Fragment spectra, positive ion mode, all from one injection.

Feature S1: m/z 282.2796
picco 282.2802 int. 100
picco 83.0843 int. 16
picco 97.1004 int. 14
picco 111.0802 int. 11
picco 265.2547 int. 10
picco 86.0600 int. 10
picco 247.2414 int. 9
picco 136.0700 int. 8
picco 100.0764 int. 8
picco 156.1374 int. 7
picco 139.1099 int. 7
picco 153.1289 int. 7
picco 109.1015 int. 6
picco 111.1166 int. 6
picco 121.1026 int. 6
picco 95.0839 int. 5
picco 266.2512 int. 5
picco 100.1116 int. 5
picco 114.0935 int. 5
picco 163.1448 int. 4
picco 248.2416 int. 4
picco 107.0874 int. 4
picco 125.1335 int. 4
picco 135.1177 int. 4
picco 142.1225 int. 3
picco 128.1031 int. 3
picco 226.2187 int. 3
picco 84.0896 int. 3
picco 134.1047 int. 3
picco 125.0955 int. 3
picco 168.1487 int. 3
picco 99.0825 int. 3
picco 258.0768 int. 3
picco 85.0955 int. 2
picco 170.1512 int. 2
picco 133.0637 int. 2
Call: Ion formula C18H36NO+; adduct and structure open. Retention time: 558 s.

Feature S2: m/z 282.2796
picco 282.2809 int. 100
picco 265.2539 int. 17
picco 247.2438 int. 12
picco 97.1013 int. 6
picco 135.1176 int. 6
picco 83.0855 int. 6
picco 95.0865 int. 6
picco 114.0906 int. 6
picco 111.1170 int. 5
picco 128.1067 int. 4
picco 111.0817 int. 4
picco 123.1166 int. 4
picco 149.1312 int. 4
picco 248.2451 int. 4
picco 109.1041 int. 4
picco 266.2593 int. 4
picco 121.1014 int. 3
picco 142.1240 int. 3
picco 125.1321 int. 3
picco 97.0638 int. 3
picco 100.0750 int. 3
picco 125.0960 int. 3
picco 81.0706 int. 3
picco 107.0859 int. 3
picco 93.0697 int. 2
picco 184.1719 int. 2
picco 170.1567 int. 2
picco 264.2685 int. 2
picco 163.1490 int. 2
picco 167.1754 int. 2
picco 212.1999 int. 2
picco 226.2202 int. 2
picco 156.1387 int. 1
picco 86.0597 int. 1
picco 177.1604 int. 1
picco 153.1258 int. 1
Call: Neutral losses: NH3 to 265.2539, H2O to 264.2685. Fragments with one fitting formula: 156.1387 C9H18NO+, 128.1067 C7H14NO+, 125.1321 C9H17+, 125.0960 C8H13O+, 123.1166 C9H15+, 111.1170 C8H15+, 97.1013 C7H13+, 86.0597 C4H8NO+, 83.0855 C6H11+. Retention time: 559 s.

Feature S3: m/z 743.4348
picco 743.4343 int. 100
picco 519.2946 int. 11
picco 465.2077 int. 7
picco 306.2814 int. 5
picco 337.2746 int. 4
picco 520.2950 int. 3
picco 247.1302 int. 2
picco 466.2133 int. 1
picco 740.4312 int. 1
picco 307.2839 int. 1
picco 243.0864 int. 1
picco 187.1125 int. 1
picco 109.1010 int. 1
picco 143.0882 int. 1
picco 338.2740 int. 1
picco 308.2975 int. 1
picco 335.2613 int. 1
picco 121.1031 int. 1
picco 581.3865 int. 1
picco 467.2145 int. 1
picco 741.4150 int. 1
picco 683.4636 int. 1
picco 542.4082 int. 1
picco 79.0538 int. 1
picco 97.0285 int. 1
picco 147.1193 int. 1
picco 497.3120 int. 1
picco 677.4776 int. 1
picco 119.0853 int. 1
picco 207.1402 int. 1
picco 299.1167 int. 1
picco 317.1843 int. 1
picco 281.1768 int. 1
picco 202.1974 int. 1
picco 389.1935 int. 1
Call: Fragments with one fitting formula: 119.0853 C9H11+, 109.1010 C8H13+, 97.0285 C5H5O2+, 79.0538 C6H7+. Retention time: 560 s.

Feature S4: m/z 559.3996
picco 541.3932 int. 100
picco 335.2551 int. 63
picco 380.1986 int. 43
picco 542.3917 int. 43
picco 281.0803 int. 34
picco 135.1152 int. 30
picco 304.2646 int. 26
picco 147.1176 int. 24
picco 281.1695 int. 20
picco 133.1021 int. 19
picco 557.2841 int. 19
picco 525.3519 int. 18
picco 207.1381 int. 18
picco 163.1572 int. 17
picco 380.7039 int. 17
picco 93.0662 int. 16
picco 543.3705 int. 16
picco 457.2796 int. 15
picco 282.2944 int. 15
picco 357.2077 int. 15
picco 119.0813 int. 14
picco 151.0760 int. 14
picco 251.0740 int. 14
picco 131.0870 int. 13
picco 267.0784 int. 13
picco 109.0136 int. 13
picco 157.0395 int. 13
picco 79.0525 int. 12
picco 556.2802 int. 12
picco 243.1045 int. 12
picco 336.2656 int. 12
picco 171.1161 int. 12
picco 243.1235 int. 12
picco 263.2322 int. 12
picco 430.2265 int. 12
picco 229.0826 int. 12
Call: Fragments with one fitting formula: 171.1161 C13H15+, 151.0760 C9H11O2+, 119.0813 C4H11N2O2+. Retention time: 560 s.

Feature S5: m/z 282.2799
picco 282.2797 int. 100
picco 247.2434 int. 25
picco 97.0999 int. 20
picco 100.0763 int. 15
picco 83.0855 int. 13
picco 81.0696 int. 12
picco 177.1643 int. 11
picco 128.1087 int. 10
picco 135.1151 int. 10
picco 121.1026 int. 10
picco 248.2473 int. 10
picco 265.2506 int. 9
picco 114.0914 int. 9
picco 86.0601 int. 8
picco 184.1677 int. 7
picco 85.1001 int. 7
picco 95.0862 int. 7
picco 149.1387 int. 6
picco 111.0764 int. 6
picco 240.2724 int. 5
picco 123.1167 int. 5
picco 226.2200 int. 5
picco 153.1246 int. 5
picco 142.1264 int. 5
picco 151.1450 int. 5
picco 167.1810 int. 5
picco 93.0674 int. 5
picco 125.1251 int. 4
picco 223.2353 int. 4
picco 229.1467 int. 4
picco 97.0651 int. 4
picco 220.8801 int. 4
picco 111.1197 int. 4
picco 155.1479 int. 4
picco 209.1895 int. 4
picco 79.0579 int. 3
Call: Ion formula C18H36NO+; adduct and structure open. Retention time: 561 s.

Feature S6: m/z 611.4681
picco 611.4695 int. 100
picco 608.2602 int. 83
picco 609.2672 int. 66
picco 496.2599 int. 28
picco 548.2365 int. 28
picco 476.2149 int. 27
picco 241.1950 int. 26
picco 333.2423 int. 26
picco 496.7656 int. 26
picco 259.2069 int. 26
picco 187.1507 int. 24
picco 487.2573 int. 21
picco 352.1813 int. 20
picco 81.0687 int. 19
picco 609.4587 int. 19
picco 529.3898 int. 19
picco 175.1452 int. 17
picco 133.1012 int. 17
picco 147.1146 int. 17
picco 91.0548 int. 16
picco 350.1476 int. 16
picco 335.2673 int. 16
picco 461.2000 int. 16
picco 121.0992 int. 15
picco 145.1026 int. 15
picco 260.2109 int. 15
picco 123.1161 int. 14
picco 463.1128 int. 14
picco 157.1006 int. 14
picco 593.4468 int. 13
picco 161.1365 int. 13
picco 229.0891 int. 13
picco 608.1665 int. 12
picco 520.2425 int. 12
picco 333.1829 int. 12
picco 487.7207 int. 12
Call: Tentative composition C39H63O5+. Some main peaks are unassigned, so the spectrum may be mixed. Retention time: 566 s.

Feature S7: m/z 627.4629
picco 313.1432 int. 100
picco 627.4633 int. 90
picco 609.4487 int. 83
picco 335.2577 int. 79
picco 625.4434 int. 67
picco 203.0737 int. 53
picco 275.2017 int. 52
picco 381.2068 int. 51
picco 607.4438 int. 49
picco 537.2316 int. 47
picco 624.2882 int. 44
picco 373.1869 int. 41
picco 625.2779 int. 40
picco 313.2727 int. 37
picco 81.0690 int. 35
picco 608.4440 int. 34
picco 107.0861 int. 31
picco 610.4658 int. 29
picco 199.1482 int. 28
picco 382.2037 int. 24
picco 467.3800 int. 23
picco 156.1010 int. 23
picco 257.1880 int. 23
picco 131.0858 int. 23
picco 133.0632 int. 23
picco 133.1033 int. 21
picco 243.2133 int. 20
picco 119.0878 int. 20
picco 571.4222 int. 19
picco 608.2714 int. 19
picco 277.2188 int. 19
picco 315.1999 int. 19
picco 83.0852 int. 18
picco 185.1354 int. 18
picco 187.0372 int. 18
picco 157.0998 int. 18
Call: Tentative composition C39H63O6+. Retention time: 570 s.

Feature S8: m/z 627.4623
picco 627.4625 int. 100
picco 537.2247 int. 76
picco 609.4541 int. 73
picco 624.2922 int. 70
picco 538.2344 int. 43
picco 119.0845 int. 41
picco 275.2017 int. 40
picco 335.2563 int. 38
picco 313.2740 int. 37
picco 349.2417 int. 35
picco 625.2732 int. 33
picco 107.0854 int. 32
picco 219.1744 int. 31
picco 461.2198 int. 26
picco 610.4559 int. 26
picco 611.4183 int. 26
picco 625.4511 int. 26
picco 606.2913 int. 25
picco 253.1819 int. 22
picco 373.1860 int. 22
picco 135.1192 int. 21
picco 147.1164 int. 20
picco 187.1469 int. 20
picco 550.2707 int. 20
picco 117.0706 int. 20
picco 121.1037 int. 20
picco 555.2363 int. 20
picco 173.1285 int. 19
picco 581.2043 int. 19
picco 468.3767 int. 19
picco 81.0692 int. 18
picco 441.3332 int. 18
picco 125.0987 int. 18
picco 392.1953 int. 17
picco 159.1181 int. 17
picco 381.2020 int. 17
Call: Tentative composition C39H63O6+. Retention time: 571 s.

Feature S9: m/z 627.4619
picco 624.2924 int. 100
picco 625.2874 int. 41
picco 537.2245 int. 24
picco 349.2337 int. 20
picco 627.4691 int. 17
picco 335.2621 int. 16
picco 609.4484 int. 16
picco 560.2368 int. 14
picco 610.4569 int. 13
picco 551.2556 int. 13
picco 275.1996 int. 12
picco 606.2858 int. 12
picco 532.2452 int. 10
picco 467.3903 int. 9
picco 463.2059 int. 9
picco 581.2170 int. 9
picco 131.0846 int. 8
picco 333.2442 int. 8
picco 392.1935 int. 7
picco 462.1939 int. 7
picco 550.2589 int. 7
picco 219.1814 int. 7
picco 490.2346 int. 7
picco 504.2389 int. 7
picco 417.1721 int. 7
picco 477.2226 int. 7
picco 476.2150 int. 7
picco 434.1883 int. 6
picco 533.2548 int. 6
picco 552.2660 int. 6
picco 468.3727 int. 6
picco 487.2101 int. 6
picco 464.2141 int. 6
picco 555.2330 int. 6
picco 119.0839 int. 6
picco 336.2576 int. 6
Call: Tentative composition C39H63O6+. A better scan would help confirm this. Some main peaks are unassigned, so the spectrum may be mixed. Retention time: 572 s.

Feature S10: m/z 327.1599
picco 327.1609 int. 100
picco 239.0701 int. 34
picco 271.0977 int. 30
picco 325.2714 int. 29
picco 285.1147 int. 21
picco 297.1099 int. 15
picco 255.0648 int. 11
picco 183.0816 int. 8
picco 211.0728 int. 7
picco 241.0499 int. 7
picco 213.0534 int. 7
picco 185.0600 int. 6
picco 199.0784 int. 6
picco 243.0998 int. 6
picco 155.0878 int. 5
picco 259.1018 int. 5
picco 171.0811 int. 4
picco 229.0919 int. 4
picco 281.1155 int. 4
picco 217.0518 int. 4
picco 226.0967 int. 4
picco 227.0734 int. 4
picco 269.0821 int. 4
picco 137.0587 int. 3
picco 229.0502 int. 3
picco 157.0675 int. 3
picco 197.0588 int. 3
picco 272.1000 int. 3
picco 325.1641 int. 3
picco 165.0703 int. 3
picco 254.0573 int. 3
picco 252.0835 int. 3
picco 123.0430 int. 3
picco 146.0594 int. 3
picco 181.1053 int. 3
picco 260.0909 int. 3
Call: Tentative composition C20H23O4+. Retention time: 574 s.

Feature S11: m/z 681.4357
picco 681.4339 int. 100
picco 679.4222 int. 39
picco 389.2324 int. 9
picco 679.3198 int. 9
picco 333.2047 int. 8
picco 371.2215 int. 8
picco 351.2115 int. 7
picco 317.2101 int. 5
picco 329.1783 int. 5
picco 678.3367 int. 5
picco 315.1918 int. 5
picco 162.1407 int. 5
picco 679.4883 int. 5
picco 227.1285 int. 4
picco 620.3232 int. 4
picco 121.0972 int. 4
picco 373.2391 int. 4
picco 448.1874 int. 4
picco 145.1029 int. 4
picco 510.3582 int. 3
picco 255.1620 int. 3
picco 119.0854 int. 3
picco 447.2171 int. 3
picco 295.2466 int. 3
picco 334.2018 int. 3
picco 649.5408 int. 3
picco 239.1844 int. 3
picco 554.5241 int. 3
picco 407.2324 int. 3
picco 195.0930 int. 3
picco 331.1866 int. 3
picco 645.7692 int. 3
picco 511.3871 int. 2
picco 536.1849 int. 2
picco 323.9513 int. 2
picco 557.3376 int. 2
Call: Tentative composition C39H62NaO8+. A better scan would help confirm this. Retention time: 574 s.

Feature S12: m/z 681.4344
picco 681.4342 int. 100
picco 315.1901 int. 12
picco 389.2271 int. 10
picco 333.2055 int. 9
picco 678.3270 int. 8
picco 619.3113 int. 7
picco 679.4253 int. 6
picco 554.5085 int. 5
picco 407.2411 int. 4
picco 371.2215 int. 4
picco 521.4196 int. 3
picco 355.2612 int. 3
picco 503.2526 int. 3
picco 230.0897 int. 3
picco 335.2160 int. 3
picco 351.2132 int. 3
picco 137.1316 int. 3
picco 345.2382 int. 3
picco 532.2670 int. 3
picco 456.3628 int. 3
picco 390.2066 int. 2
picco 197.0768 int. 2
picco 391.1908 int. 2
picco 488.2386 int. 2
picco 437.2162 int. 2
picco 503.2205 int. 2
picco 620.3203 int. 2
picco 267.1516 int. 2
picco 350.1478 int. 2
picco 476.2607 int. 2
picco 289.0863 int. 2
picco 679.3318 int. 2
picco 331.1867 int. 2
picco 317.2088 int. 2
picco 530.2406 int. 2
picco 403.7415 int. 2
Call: Tentative composition C39H62NaO8+. A better scan would help confirm this. Retention time: 576 s.

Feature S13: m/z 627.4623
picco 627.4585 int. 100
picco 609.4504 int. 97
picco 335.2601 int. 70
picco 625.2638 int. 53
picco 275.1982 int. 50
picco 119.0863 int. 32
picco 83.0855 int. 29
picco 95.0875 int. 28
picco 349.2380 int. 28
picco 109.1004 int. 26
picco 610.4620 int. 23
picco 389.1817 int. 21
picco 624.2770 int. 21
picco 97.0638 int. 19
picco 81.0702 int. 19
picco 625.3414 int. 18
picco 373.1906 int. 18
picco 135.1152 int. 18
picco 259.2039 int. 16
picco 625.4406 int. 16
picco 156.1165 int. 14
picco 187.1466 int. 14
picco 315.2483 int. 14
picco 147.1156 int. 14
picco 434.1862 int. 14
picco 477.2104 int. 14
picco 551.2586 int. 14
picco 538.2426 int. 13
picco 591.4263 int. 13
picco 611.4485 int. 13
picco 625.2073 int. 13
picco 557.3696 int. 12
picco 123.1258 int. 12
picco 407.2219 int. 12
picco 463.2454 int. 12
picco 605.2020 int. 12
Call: Tentative composition C39H63O6+. Retention time: 576 s.

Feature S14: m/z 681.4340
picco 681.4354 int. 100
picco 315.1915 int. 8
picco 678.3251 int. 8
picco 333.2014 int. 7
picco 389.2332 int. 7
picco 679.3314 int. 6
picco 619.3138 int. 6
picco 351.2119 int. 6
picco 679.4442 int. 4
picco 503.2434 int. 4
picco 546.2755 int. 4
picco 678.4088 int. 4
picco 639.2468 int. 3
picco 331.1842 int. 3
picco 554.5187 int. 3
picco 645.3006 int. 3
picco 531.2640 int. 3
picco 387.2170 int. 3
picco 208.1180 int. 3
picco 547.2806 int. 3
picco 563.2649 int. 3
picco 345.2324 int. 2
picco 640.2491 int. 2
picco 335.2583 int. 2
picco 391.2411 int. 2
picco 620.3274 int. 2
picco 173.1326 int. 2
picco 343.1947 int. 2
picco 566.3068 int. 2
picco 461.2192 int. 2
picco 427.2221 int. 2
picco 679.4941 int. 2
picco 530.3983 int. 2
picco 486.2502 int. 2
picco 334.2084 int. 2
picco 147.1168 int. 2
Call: Tentative composition C39H62NaO8+. A better scan would help confirm this. Retention time: 577 s.

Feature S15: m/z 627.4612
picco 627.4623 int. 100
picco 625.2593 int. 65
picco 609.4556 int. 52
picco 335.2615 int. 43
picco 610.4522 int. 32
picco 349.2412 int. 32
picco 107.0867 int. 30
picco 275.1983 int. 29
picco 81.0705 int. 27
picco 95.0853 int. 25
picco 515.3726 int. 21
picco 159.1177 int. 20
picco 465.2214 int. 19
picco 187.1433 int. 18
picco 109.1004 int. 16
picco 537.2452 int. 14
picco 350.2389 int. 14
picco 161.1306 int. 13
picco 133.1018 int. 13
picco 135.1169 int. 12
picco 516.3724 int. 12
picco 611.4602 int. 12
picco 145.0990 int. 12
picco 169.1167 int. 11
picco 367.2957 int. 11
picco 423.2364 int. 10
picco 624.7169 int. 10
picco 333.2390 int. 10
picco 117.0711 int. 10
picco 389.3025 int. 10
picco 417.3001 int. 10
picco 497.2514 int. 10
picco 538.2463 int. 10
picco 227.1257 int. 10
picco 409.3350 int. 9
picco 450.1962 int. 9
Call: Tentative composition C39H63O6+. Retention time: 577 s.

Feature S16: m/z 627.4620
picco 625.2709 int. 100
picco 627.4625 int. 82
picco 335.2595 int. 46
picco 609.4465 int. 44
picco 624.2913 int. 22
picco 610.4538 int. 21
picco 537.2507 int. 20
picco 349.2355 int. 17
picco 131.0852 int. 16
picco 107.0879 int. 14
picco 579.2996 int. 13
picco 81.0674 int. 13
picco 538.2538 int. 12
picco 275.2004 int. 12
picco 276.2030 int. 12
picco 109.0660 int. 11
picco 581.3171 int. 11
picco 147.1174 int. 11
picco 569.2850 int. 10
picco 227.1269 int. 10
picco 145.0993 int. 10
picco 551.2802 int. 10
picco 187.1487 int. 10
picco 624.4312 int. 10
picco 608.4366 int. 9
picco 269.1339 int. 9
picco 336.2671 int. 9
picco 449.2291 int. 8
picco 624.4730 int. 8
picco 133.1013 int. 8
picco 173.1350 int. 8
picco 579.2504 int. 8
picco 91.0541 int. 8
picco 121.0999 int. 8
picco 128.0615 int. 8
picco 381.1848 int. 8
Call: Tentative composition C39H63O6+. Retention time: 578 s.

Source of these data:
Organism: Citrus sinensis
Instrument: maXis 4G
Preparation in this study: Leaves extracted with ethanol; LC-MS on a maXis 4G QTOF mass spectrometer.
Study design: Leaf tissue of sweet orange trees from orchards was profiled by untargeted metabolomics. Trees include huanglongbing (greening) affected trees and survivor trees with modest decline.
Extract: ethanol
Material: leaf
Method: maXis 4G LC-MS
Project: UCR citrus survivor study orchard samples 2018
